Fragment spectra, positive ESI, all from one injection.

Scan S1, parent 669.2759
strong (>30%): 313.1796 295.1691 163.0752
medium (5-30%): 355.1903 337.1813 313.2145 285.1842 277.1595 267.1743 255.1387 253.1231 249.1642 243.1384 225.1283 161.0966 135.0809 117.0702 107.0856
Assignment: Best ion formula, uncertain: C32H45O15+. Confidence 0.86. It comes off at 282 s.
Assigned peaks: m/z 355.1903 C22H27O4+ | m/z 337.1813 C22H25O3+ | m/z 313.1796 C20H25O3+ | m/z 295.1691 C20H23O2+ | m/z 277.1595 C20H21O+ | m/z 267.1743 C19H23O+ | m/z 255.1387 C17H19O2+ | m/z 253.1231 C17H17O2+ | m/z 249.1642 C19H21+ | m/z 243.1384 C16H19O2+ | m/z 225.1283 C16H17O+ | m/z 163.0752 C10H11O2+ | m/z 161.0966 C11H13O+ | m/z 135.0809 C9H11O+ | m/z 117.0702 C9H9+ | m/z 107.0856 C8H11+

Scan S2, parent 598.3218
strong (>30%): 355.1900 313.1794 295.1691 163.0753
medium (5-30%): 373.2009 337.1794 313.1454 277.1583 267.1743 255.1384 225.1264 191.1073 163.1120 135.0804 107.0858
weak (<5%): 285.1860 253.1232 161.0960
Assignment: Ion C30H48NO11+, likely [M+NH4]+ of C30H44O11; structure open. Confidence 0.87. It comes off at 277 s.
Assigned peaks: m/z 373.2009 C22H29O5+ | m/z 313.1794 C20H25O3+ | m/z 313.1454 C19H21O4+ | m/z 295.1691 C20H23O2+ | m/z 285.1860 C19H25O2+ | m/z 277.1583 C20H21O+ | m/z 267.1743 C19H23O+ | m/z 255.1384 C17H19O2+ | m/z 253.1232 C17H17O2+ | m/z 191.1073 C12H15O2+ | m/z 163.1120 C11H15O+ | m/z 163.0753 C10H11O2+ | m/z 161.0960 C11H13O+ | m/z 135.0804 C9H11O+ | m/z 107.0858 C8H11+

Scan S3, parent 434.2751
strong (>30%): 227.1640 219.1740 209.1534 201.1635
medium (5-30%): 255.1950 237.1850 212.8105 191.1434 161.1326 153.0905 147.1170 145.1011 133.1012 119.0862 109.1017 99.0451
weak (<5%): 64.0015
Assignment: Ion C21H40NO8+, likely [M+NH4]+ of C21H36O8; structure open. Likely class: Prenol lipids. Confidence 0.87. It comes off at 272 s.
Assigned peaks: m/z 255.1950 C15H27O3+ | m/z 237.1850 C15H25O2+ | m/z 227.1640 C13H23O3+ | m/z 219.1740 C15H23O+ | m/z 209.1534 C13H21O2+ | m/z 201.1635 C15H21+ | m/z 191.1434 C13H19O+ | m/z 161.1326 C12H17+ | m/z 153.0905 C9H13O2+ | m/z 147.1170 C11H15+ | m/z 145.1011 C11H13+ | m/z 133.1012 C10H13+ | m/z 119.0862 C9H11+ | m/z 109.1017 C8H13+ | m/z 99.0451 C5H7O2+

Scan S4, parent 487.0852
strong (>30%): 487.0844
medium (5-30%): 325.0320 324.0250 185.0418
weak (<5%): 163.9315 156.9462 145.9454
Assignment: Tentatively Hyperoside, O=c1c(OC2OC(CO)C(O)C(O)C2O)c(-c2ccc(O)c(O)c2)oc2cc(O)cc(O)c12 or a related isomer (C21H20O12, [M+Na]+). Likely class: Flavonoids. Confidence 0.65. It comes off at 274 s.
Assigned peaks: m/z 487.0844 C21H20NaO12+ precursor | m/z 325.0320 C15H10NaO7+ | m/z 324.0250 C15H9NaO7+• | m/z 185.0418 C6H10NaO5+
Structure candidates for C21H20O12 [M+Na]+, most likely first: Hyperoside, O=c1c(OC2OC(CO)C(O)C(O)C2O)c(-c2ccc(O)c(O)c2)oc2cc(O)cc(O)c12 0.65 | Isoquercitroside, O=c1c(OC2OC(C(O)CO)C(O)C2O)c(-c2ccc(O)c(O)c2)oc2cc(O)cc(O)c12 0.08 | something else 0.27

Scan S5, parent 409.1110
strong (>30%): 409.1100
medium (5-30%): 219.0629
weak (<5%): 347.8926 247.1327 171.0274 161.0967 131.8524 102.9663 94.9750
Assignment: Best ion formula, uncertain: C17H22NaO10+. Confidence 0.73. It comes off at 273 s.
Assigned peaks: m/z 409.1100 C17H22NaO10+ precursor | m/z 247.1327 C15H19O3+ | m/z 219.0629 C10H12NaO4+ | m/z 171.0274 C5H8NaO5+ | m/z 161.0967 C11H13O+ | m/z 94.9750 C2NaO3+

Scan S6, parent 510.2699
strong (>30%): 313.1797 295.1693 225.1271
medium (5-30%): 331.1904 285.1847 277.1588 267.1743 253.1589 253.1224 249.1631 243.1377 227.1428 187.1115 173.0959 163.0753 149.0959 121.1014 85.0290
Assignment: Ion C26H40NO9+, likely [M+NH4]+ of C26H36O9; structure open. Confidence 0.85. It comes off at 286 s.
Assigned peaks: m/z 331.1904 C20H27O4+ | m/z 313.1797 C20H25O3+ | m/z 285.1847 C19H25O2+ | m/z 277.1588 C20H21O+ | m/z 267.1743 C19H23O+ | m/z 253.1589 C18H21O+ | m/z 253.1224 C17H17O2+ | m/z 243.1377 C16H19O2+ | m/z 227.1428 C16H19O+ | m/z 225.1271 C16H17O+ | m/z 187.1115 C13H15O+ | m/z 173.0959 C12H13O+ | m/z 163.0753 C10H11O2+ | m/z 149.0959 C10H13O+ | m/z 121.1014 C9H13+ | m/z 85.0290 C4H5O2+

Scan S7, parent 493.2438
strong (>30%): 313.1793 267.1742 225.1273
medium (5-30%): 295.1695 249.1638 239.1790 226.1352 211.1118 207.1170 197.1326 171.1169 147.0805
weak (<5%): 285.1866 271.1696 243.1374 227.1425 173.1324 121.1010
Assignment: Best ion formula, uncertain: C26H37O9+. Confidence 0.78. It comes off at 284 s.
Assigned peaks: m/z 313.1793 C20H25O3+ | m/z 295.1695 C20H23O2+ | m/z 285.1866 C19H25O2+ | m/z 267.1742 C19H23O+ | m/z 249.1638 C19H21+ | m/z 243.1374 C16H19O2+ | m/z 239.1790 C18H23+ | m/z 226.1352 C16H18O+• | m/z 225.1273 C16H17O+ | m/z 211.1118 C15H15O+ | m/z 207.1170 C16H15+ | m/z 197.1326 C15H17+ | m/z 173.1324 C13H17+ | m/z 171.1169 C13H15+ | m/z 147.0805 C10H11O+ | m/z 121.1010 C9H13+

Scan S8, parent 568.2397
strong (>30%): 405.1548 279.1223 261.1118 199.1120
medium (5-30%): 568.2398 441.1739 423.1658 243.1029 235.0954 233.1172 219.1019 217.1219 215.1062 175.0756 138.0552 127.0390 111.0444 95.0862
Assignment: Best ion formula, uncertain: C27H38NO12+. Confidence 0.90. It comes off at 272 s.
Assigned peaks: m/z 568.2398 C27H38NO12+ precursor | m/z 423.1658 C21H27O9+ | m/z 405.1548 C21H25O8+ | m/z 279.1223 C15H19O5+ | m/z 261.1118 C15H17O4+ | m/z 243.1029 C15H15O3+ | m/z 233.1172 C14H17O3+ | m/z 219.1019 C13H15O3+ | m/z 217.1219 C14H17O2+ | m/z 215.1062 C14H15O2+ | m/z 199.1120 C14H15O+ | m/z 175.0756 C11H11O2+ | m/z 111.0444 C6H7O2+ | m/z 95.0862 C7H11+

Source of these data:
Sample origin: Euphorbia tirucalli
Acquired on: Orbitrap Fusion
Study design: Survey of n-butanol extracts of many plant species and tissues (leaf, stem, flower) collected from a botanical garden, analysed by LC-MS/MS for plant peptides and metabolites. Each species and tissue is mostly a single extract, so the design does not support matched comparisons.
Material: leaf
Setting: botanical garden, adult live plants
Study: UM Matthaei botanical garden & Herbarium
